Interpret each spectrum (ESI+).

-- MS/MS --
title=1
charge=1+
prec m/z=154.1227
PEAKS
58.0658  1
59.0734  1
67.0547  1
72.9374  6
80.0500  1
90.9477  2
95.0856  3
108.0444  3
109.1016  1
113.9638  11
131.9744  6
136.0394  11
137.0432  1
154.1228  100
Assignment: Tentative composition C9H16NO+. Observed at 3.3 min.

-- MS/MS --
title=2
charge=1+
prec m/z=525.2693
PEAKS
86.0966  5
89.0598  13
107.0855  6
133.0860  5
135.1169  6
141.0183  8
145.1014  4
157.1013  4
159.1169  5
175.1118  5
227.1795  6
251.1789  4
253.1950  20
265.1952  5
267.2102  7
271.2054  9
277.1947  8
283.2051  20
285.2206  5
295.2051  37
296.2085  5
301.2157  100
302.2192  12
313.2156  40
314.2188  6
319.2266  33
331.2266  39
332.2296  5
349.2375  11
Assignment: Likely formula C27H40O10 ([M+H]+, ion C27H41O10+). Observed at 3.8 min.
Ranked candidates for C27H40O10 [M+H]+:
0.08 CC12CC(=O)C3C(CCC4CC(O)CCC43C)C1CCC2C(=O)COC1OC(C(=O)O)C(O)C(O)C1O
0.07 CC12CC(=O)C3C(CCC4CC(OC5OC(C(=O)O)C(O)C(O)C5O)CCC43C)C1CCC2C(=O)CO
0.03 CC12CCC(=O)CC1CCC1C2CCC2(C)C1CCC2(O)C(=O)COC1OC(C(=O)O)C(O)C(O)C1O (in silico)
0.82 something else
Fragment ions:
89.0598 C4H9O2+
107.0855 C8H11+
133.0860 C6H13O3+
135.1169 C10H15+
141.0183 C6H5O4+
145.1014 C11H13+
157.1013 C12H13+
159.1169 C12H15+
175.1118 C12H15O+
227.1795 C17H23+
251.1789 C19H23+
253.1950 C19H25+
265.1952 C20H25+
267.2102 C20H27+
271.2054 C19H27O+
277.1947 C21H25+
283.2051 C20H27O+
285.2206 C20H29O+
295.2051 C21H27O+
301.2157 C20H29O2+
313.2156 C21H29O2+
319.2266 C20H31O3+
331.2266 C21H31O3+
349.2375 C21H33O4+

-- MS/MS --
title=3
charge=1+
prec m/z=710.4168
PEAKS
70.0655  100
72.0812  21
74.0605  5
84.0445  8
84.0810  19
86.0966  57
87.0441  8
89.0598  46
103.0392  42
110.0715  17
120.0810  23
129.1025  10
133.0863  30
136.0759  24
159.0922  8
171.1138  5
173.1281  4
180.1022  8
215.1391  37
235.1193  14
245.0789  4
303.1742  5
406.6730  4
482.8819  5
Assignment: Tentative composition C30H64NO17+. This ion alone may not settle the call. Observed at 3.3 min.
Fragment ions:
70.0655 C4H8N+
72.0812 C4H10N+
74.0605 C3H8NO+
84.0445 C4H6NO+
84.0810 C5H10N+
86.0966 C5H12N+
87.0441 C4H7O2+
89.0598 C4H9O2+
103.0392 C4H7O3+
120.0810 C8H10N+
133.0863 C6H13O3+
136.0759 C8H10NO+
180.1022 C10H14NO2+
235.1193 C13H17NO3+•
303.1742 C22H23O+

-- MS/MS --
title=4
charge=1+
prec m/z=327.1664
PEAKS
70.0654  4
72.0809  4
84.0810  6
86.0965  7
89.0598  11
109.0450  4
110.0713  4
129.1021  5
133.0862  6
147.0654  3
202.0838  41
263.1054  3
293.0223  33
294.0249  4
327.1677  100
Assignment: Tentative composition C17H24N2NaO3+. This scan alone may not settle the call. Observed at 3.9 min.
Fragment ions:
70.0654 C4H8N+
72.0809 C4H10N+
84.0810 C5H10N+
86.0965 C5H12N+
129.1021 C6H13N2O+
202.0838 C10H13NNaO2+
327.1677 precursor

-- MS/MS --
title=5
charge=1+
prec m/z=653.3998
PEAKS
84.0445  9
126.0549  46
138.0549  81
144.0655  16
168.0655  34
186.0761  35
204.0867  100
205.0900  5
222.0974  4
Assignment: [M+H]+ of C34H56N2O10; a weak lead is CC(=O)NC1C(OC2CCC3(C)C(C2)CC(O)C2C3CCC3(C)C(C(C)CCC(=O)NCC(=O)O)CCC23)OC(CO)C(O)C1O or something close to it. Class: Steroids and steroid derivatives. Observed at 4.0 min.
Ranked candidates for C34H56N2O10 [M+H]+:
0.30 CC(=O)NC1C(OC2CC3CC(O)CCC3(C)C3CCC4(C)C(C(C)CCC(=O)NCC(=O)O)CCC4C23)OC(CO)C(O)C1O
0.20 CC(=O)NC1C(OC2CCC3(C)C(C2)CC(O)C2C3CCC3(C)C(C(C)CCC(=O)NCC(=O)O)CCC23)OC(CO)C(O)C1O
0.50 something else
Fragment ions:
84.0445 C4H6NO+
126.0549 C6H8NO2+
138.0549 C7H8NO2+
144.0655 C6H10NO3+
168.0655 C8H10NO3+
186.0761 C8H12NO4+
204.0867 C8H14NO5+
222.0974 C8H16NO6+

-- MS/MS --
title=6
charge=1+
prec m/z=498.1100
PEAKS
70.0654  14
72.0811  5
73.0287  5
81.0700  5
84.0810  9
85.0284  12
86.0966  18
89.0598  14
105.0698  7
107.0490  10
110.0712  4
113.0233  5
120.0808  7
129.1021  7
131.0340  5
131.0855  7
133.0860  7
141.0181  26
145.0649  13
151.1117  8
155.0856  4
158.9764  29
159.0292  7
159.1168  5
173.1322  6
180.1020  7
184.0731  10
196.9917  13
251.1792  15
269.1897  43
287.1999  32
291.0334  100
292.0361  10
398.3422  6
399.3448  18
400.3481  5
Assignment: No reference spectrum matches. Formula: undetermined. By mass alone: 173.1322 C13H17+, 151.1117 C10H15O+, 133.0860 C6H13O3+, 131.0855 C10H11+, 120.0808 C8H10N+, 113.0233 C5H5O3+, 107.0490 C7H7O+, 105.0698 C8H9+, 89.0598 C4H9O2+, 86.0966 C5H12N+, 85.0284 C4H5O2+, 84.0810 C5H10N+, 73.0287 C3H5O2+, 72.0811 C4H10N+, 70.0654 C4H8N+. Observed at 3.8 min.

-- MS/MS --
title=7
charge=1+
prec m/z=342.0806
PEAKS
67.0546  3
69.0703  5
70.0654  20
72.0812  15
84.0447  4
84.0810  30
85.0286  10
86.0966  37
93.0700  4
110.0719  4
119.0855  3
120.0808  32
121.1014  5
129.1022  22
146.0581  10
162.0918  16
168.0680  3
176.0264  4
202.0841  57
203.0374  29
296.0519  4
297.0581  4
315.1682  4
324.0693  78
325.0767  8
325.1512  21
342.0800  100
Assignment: [M+H]+ of C18H13ClFN3O; a weak lead is alpha-Hydroxymidazolam, OCc1ncc2n1-c1ccc(Cl)cc1C(c1ccccc1F)=NC2 or something close to it. Observed at 3.6 min.

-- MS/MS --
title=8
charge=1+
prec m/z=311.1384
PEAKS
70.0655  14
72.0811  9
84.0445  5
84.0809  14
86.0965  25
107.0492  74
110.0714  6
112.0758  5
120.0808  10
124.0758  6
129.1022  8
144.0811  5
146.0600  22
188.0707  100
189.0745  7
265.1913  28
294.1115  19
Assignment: [M+H]+ of C18H18N2O3; a weak lead is O=C(O)C(Cc1c[nH]c2ccccc12)NCc1ccccc1O or something close to it. Observed at 3.2 min.
Fragment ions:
70.0655 C4H8N+
72.0811 C4H10N+
84.0445 C4H6NO+
84.0809 C5H10N+
86.0965 C5H12N+
107.0492 C7H7O+
112.0758 C6H10NO+
120.0808 C8H10N+
124.0758 C7H10NO+
129.1022 C6H13N2O+
144.0811 C10H10N+
146.0600 C9H8NO+
188.0707 C11H10NO2+
294.1115 C18H16NO3+ (NH3 lost)

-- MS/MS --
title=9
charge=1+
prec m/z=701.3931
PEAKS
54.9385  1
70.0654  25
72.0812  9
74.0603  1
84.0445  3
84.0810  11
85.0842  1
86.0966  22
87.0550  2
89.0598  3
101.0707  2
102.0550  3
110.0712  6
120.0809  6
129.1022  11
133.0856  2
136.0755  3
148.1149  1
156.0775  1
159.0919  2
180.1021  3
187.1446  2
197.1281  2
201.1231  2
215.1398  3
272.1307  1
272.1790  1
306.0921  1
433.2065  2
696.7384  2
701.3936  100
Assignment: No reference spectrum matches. Formula: undetermined. By mass alone: 159.0919 C10H11N2+, 129.1022 C6H13N2O+, 120.0809 C8H10N+, 110.0712 C5H8N3+, 102.0550 C4H8NO2+, 101.0707 C4H9N2O+, 89.0598 C4H9O2+, 87.0550 C3H7N2O+, 86.0966 C5H12N+, 84.0810 C5H10N+, 84.0445 C4H6NO+, 74.0603 C3H8NO+, 72.0812 C4H10N+, 70.0654 C4H8N+. Observed at 3.2 min.

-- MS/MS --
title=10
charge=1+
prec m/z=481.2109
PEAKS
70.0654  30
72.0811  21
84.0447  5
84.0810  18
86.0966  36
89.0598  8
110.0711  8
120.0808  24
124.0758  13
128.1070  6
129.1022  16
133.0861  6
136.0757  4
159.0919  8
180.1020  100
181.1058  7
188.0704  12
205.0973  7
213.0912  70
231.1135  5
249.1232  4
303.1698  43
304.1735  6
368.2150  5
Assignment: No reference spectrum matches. Tentative formulas, best first: C22H33N4O6S+ (score 0.12, explains 100%); C30H29N2O4+ (score 0.12, explains 91%). By mass alone: 159.0919 C10H11N2+, 133.0861 C6H13O3+, 129.1022 C6H13N2O+, 128.1070 C7H14NO+, 124.0758 C7H10NO+, 120.0808 C8H10N+, 110.0711 C5H8N3+, 89.0598 C4H9O2+, 86.0966 C5H12N+, 84.0810 C5H10N+, 84.0447 C4H6NO+, 72.0811 C4H10N+, 70.0654 C4H8N+. Observed at 3.2 min.

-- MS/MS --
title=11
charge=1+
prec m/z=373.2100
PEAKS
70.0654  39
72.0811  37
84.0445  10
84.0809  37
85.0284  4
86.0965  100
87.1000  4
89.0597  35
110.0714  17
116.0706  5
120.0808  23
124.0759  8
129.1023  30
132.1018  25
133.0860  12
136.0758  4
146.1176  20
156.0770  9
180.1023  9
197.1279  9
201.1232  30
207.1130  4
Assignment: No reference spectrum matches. Formula: undetermined. By mass alone: 146.1176 C7H16NO2+, 133.0860 C6H13O3+, 129.1023 C6H13N2O+, 124.0759 C7H10NO+, 120.0808 C8H10N+, 110.0714 C5H8N3+, 89.0597 C4H9O2+, 86.0965 C5H12N+, 84.0809 C5H10N+, 84.0445 C4H6NO+, 72.0811 C4H10N+, 70.0654 C4H8N+. Observed at 3.3 min.

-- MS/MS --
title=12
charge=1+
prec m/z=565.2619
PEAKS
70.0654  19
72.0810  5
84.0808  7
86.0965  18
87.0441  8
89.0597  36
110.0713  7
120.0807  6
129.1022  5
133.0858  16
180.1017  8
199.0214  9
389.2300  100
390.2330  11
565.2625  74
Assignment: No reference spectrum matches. Formula: undetermined. Precursor loses C6H8O6 to 389.2300. By mass alone: 133.0858 C6H13O3+, 120.0807 C8H10N+, 110.0713 C5H8N3+, 89.0597 C4H9O2+, 87.0441 C4H7O2+, 86.0965 C5H12N+, 84.0808 C5H10N+, 70.0654 C4H8N+. Observed at 3.8 min.

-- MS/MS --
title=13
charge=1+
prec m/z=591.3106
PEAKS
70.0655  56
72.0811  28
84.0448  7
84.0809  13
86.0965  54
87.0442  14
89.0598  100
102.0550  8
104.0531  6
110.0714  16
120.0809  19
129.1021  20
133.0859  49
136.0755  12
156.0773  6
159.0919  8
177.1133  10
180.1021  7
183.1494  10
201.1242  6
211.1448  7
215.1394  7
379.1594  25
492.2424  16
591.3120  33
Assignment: Likely formula C26H44N6O8 ([M+Na]+, ion C26H44N6NaO8+). This ion alone may not settle the call. Observed at 3.2 min.
Fragment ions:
70.0655 C4H8N+
72.0811 C4H10N+
84.0448 C4H6NO+
84.0809 C5H10N+
86.0965 C5H12N+
87.0442 C4H7O2+
89.0598 C4H9O2+
102.0550 C4H8NO2+
110.0714 C5H8N3+
120.0809 C8H10N+
129.1021 C6H13N2O+
133.0859 C6H13O3+
136.0755 C8H10NO+
156.0773 C6H10N3O2+
159.0919 C10H11N2+
177.1133 C9H13N4+
180.1021 C10H14NO2+
183.1494 C10H19N2O+
215.1394 C10H19N2O3+
379.1594 C15H24N4NaO6+
492.2424 C21H35N5NaO7+ (C5H9NO lost)
591.3120 precursor

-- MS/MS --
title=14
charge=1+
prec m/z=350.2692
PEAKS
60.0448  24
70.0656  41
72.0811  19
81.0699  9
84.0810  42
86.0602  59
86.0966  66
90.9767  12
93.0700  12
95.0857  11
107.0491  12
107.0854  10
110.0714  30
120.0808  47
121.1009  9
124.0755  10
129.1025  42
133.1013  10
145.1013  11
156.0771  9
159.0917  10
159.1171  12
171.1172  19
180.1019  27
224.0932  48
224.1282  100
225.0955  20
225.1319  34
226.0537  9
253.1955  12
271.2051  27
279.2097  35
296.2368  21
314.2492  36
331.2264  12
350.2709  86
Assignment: Ion formula C21H36NO3+; adduct and structure open. Observed at 3.7 min.
Ranked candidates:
0.20 Alfaxalone, CC(=O)C1CCC2C3CCC4CC(O)CCC4(C)C3C(=O)CC12C as [M+NH4]+
0.09 17alpha-hydroxypregnenolone, CC(=O)C1(O)CCC2C3CC=C4CC(O)CCC4(C)C3CCC21C as [M+NH4]+
0.06 CC(O)C1CCC2C3CCC4CC(O)CCC4(C)C3C(=NO)CC12C as [M+H]+
0.65 something else
Fragment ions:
60.0448 C2H6NO+
70.0656 C4H8N+
72.0811 C4H10N+
81.0699 C6H9+
84.0810 C5H10N+
86.0602 C4H8NO+
86.0966 C5H12N+
93.0700 C7H9+
95.0857 C7H11+
107.0491 C7H7O+
107.0854 C8H11+
120.0808 C8H10N+
121.1009 C9H13+
124.0755 C7H10NO+
133.1013 C10H13+
145.1013 C11H13+
159.1171 C12H15+
171.1172 C13H15+
180.1019 C10H14NO2+
224.1282 C12H18NO3+
253.1955 C19H25+ (C2H11NO3 lost)
271.2051 C19H27O+ (C2H9NO2 lost)
279.2097 C21H27+ (H9NO3 lost)
296.2368 C21H30N+ (3 H2O lost)
314.2492 C21H32NO+ (2 H2O lost)
350.2709 precursor

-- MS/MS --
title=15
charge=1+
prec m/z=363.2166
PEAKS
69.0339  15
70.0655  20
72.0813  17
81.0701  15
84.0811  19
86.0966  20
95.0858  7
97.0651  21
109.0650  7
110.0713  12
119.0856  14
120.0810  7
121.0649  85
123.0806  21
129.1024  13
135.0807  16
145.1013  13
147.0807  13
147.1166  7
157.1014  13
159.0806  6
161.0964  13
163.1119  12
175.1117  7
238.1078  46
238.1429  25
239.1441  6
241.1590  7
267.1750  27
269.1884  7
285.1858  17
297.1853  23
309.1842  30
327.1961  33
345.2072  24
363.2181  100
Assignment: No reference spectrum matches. Formula: undetermined. Precursor loses H2O to 345.2072, 2 H2O to 327.1961, 3 H2O to 309.1842. By mass alone: 163.1119 C11H15O+, 157.1014 C12H13+, 147.1166 C11H15+, 145.1013 C11H13+, 135.0807 C9H11O+, 129.1024 C6H13N2O+, 123.0806 C8H11O+, 121.0649 C8H9O+, 120.0810 C8H10N+, 119.0856 C9H11+, 110.0713 C5H8N3+, 109.0650 C7H9O+, 97.0651 C6H9O+, 95.0858 C7H11+, 86.0966 C5H12N+, 84.0811 C5H10N+, 81.0701 C6H9+, 72.0813 C4H10N+, 70.0655 C4H8N+, 69.0339 C4H5O+. Observed at 3.8 min.

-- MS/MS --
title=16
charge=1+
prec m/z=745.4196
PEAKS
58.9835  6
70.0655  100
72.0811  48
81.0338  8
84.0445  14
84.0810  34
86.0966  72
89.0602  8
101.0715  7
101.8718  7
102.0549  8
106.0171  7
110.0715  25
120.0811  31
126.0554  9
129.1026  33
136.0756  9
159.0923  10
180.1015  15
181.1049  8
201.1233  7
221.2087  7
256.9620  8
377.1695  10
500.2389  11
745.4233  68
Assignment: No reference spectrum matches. Formula: undetermined. By mass alone: 159.0923 C10H11N2+, 136.0756 C8H10NO+, 129.1026 C6H13N2O+, 126.0554 C6H8NO2+, 120.0811 C8H10N+, 102.0549 C4H8NO2+, 101.0715 C4H9N2O+, 89.0602 C4H9O2+, 86.0966 C5H12N+, 84.0810 C5H10N+, 84.0445 C4H6NO+, 81.0338 C5H5O+, 72.0811 C4H10N+, 70.0655 C4H8N+. Observed at 3.3 min.

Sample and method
MS platform: Q Exactive
Preparation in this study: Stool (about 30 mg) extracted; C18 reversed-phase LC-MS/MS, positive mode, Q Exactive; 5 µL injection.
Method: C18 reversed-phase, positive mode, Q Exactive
Run type: pooled QC
Title: SEED - Hyperbaric
Accession: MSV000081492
